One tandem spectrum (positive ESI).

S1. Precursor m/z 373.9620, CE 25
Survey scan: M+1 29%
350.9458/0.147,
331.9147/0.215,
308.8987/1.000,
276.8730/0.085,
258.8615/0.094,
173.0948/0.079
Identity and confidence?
Likely inorganic or metal-containing ion. Confidence 0.80. RT = 20.7 min

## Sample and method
Mass spectrometer: Thermo Q Exactive Plus Orbitrap
Sample: run type: pooled QC; method: positive mode, reversed phase C18; chromatography: Reversed phase; ACQUITY UPLC CSH C18 (100 x 2.1mm,1.7um); material: Liver
Title: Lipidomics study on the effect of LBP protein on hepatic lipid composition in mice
